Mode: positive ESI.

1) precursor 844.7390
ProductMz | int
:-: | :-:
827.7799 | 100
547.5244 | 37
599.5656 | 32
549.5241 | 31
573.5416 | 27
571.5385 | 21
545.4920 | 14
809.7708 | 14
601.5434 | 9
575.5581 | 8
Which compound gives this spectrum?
Ion formula C53H98NO6+; adduct and structure open. This scan alone may not settle the call. Observed at 1612 s.

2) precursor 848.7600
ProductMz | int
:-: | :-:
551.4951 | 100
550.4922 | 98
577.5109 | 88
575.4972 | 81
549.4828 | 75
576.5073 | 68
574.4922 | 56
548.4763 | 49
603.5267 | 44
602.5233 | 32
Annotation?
Ion formula C53H100NO6+; adduct and structure open. The selected precursor is its M+2 isotope peak. Observed at 1633 s.

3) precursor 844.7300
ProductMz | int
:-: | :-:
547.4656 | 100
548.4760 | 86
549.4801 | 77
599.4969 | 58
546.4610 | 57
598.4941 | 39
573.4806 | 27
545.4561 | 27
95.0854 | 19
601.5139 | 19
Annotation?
Ion formula C53H96NO6+; adduct and structure open. The selected precursor is its M+2 isotope peak. Observed at 1583 s.

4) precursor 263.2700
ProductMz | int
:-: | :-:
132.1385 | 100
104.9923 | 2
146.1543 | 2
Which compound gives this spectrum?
Ion formula probably C14H35N2O2+. Estimated probability 0.74. Observed at 1578 s.
Fragment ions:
- 132.1385 = C7H18NO+

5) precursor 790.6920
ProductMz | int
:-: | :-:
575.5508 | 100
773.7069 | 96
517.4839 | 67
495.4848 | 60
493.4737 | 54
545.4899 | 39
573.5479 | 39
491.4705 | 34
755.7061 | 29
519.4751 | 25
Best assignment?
Ion formula probably C49H92NO6+. Observed at 1576 s.

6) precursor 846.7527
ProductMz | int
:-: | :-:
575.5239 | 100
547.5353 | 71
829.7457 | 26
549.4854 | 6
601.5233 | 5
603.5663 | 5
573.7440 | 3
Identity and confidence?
Ion formula C53H100NO6+; adduct and structure open. Likely class: Glycerolipids. This scan alone may not settle the call. Estimated probability 0.92. Observed at 1629 s.
Fragment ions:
- 575.5239 = C34H71O6+

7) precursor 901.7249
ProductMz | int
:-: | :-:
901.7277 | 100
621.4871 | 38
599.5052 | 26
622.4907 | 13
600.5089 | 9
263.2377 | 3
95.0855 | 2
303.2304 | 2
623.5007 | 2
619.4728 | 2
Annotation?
Ion formula probably C57H98NaO6+. Observed at 1612 s.
Fragment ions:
- 95.0855 = C7H11+
- 263.2377 = C18H31O+
- 303.2304 = C18H32NaO2+
- 599.5052 = C39H67O4+
- 623.5007 = C39H68NaO4+
- 901.7277 = precursor

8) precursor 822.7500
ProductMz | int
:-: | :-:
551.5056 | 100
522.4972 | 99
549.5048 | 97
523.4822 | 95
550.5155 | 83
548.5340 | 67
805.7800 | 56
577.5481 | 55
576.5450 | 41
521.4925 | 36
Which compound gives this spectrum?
Ion formula probably C51H98NO6+. The selected precursor is its M+2 isotope peak. Observed at 1631 s.

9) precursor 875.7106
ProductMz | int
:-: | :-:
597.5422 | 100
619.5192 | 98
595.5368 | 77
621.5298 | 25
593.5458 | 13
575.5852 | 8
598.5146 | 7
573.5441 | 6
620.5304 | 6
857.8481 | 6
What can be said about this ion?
Ion formula C55H96NaO6+; adduct and structure open. This scan alone may not settle the call. Observed at 1618 s.

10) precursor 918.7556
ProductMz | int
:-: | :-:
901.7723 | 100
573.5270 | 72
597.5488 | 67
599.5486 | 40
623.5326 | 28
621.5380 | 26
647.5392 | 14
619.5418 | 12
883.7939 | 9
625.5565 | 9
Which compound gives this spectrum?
Ion formula probably C59H100NO6+. Likely class: Glycerolipids. Estimated probability 0.88. Observed at 1586 s.
Fragment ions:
- 625.5565 = C42H73O3+
- 647.5392 = C44H71O3+

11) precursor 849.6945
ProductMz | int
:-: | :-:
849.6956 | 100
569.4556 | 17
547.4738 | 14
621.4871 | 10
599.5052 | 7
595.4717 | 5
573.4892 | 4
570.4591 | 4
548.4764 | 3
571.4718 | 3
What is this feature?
Ion formula probably C53H94NaO6+. Observed at 1608 s.
Fragment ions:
- 547.4738 = C35H63O4+
- 573.4892 = C37H65O4+
- 599.5052 = C39H67O4+
- 621.4871 = C39H66NaO4+
- 849.6956 = precursor

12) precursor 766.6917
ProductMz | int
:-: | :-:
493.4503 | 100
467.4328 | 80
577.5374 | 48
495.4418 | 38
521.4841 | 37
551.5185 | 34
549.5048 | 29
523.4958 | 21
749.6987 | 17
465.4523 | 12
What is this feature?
Ion formula probably C47H92NO6+. Likely class: Glycerolipids. This scan alone may not settle the call. Estimated probability 0.88. Observed at 1604 s.
Fragment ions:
- 495.4418 = C31H59O4+

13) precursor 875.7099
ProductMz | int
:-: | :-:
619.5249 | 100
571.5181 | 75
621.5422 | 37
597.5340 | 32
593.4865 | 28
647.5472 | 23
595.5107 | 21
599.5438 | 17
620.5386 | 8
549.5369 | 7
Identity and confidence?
Ion formula C55H96NaO6+; adduct and structure open. This scan alone may not settle the call. Observed at 1627 s.

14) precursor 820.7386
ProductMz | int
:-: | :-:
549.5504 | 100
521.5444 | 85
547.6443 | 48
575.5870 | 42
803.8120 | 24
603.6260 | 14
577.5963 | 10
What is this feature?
Ion formula probably C51H98NO6+. This scan alone may not settle the call. Observed at 1629 s.

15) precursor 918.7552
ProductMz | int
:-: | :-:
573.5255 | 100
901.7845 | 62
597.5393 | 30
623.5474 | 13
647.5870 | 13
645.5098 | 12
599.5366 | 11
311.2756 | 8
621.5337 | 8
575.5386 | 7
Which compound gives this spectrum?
Likely formula C59H96O6 ([M+NH4]+, ion C59H100NO6+). Likely class: Glycerolipids. Estimated probability 0.76. Observed at 1594 s.
Fragment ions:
- 573.5255 = C38H69O3+
- 575.5386 = C38H71O3+
- 597.5393 = C44H69+
- 645.5098 = C40H69O6+
- 647.5870 = C41H77NO4+•

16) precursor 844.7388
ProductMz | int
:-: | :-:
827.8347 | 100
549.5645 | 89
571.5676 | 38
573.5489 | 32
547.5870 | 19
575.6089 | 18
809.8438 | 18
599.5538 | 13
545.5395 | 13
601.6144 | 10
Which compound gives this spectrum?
Ion formula probably C53H98NO6+. Observed at 1620 s.

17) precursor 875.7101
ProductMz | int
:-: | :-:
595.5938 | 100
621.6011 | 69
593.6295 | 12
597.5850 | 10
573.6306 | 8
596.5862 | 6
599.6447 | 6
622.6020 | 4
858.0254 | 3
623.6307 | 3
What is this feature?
Ion formula C55H96NaO6+; adduct and structure open. This scan alone may not settle the call. Observed at 1610 s.

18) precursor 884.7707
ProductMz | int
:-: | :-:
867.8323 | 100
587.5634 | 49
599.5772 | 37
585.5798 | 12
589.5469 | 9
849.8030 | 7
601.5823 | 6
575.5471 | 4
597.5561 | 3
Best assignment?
Ion formula probably C56H102NO6+. Much of the strong signal is not assigned to this ion. Observed at 1625 s.

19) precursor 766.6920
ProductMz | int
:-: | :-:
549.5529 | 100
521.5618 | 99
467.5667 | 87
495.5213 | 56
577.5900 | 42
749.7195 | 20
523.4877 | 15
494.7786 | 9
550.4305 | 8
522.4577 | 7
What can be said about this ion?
Ion formula probably C47H92NO6+. Observed at 1595 s.

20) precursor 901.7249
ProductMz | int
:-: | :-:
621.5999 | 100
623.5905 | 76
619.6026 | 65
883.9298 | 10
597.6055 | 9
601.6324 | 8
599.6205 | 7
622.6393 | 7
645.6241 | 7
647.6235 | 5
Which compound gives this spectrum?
Likely formula C57H98O6 ([M+Na]+, ion C57H98NaO6+). Likely class: Glycerolipids. This scan alone may not settle the call. Estimated probability 0.92. Observed at 1620 s.
Fragment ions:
- 621.5999 = C44H77O+

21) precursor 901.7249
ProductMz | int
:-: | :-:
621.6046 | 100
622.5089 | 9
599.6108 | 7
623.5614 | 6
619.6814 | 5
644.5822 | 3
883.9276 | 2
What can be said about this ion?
Ion formula C57H98NaO6+; adduct and structure open. This scan alone may not settle the call. Observed at 1612 s.

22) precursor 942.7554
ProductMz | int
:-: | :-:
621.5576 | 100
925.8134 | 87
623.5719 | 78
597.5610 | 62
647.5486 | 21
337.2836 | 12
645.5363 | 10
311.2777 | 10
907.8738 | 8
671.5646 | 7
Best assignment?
Ion formula probably C61H100NO6+. Observed at 1575 s.

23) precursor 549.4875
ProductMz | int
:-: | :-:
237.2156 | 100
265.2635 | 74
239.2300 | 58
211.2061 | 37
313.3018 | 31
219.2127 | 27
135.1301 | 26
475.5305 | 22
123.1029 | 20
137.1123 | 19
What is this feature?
Ion formula probably C35H65O4+. Observed at 1633 s.

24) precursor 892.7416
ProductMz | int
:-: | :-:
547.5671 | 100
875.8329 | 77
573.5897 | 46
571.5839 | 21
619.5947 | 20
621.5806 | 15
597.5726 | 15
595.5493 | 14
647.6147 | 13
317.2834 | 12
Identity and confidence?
Ion formula probably C57H98NO6+. Estimated probability 0.56. Observed at 1583 s.
Fragment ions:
- 317.2834 = C22H37O+
- 571.5839 = C40H75O+
- 621.5806 = C40H77O4+
- 647.6147 = C46H79O+

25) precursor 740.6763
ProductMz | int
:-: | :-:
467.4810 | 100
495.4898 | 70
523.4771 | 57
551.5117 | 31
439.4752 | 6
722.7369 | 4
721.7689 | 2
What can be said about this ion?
Ion formula probably C45H90NO6+. Observed at 1595 s.

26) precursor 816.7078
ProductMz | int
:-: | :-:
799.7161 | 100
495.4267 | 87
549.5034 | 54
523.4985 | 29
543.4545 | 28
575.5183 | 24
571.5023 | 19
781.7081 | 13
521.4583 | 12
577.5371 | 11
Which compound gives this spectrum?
Ion formula probably C51H94NO6+. Much of the strong signal is not assigned to this ion. Observed at 1592 s.

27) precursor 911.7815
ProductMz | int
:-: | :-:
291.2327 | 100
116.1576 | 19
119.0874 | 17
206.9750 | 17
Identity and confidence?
Ion formula probably C57H103N2O6+. Another ion of the same compound would help confirm this. Estimated probability 0.85. Observed at 1612 s.
Fragment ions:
- 291.2327 = C19H31O2+

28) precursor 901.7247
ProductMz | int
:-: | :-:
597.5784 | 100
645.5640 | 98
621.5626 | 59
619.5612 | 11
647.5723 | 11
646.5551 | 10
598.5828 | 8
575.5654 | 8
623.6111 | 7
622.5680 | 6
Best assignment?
Ion formula C57H98NaO6+; adduct and structure open. Likely class: Glycerolipids. This scan alone may not settle the call. Estimated probability 0.96. Observed at 1631 s.
Fragment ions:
- 619.5612 = C38H76NaO4+
- 621.5626 = C43H73O2+
- 645.5640 = C45H73O2+
- 647.5723 = C43H76NaO2+

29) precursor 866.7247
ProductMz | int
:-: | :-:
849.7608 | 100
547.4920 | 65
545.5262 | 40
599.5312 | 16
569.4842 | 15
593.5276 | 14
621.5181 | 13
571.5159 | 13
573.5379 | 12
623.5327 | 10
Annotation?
Ion formula probably C55H96NO6+. Observed at 1574 s.

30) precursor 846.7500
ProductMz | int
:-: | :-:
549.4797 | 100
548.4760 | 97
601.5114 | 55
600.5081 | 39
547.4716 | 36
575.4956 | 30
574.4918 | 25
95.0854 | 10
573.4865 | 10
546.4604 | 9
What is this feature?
Ion formula C53H98NO6+; adduct and structure open. The selected precursor is its M+2 isotope peak. Observed at 1607 s.

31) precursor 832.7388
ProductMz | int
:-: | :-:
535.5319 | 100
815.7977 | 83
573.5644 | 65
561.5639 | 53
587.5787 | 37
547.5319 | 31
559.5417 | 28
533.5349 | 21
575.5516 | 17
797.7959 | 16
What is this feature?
Ion formula probably C52H98NO6+. This scan alone may not settle the call. Estimated probability 0.74. Observed at 1621 s.
Fragment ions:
- 561.5639 = C38H73O2+
- 587.5787 = C40H75O2+

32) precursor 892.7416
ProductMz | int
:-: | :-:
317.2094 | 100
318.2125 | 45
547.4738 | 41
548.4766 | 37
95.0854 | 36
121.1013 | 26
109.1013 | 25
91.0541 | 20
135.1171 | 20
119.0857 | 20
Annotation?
Ion formula C57H98NO6+; adduct and structure open. Likely class: Glycerolipids. Estimated probability 0.91. Observed at 1582 s.
Fragment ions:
- 91.0541 = C7H7+
- 95.0854 = C7H11+
- 109.1013 = C8H13+
- 119.0857 = C9H11+
- 121.1013 = C9H13+
- 135.1171 = C10H15+
- 547.4738 = C35H63O4+

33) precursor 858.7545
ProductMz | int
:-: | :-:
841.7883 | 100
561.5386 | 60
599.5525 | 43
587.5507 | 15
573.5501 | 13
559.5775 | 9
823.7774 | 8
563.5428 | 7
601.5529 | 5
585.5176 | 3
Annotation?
Ion formula probably C54H100NO6+. This scan alone may not settle the call. Much of the strong signal is not assigned to this ion. Observed at 1622 s.

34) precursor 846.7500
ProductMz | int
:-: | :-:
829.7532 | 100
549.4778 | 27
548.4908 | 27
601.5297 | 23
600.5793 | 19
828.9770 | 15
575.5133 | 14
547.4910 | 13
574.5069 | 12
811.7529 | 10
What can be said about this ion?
Ion formula probably C53H98NO6+. The selected precursor is its M+2 isotope peak. Observed at 1608 s.

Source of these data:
Instrument: LTQ Velos ETD
Study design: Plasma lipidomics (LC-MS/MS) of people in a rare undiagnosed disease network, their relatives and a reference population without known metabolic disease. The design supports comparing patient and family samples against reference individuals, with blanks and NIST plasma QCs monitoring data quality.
Run type: pooled QC
Method: LC-MS/MS lipidomics positive mode
Data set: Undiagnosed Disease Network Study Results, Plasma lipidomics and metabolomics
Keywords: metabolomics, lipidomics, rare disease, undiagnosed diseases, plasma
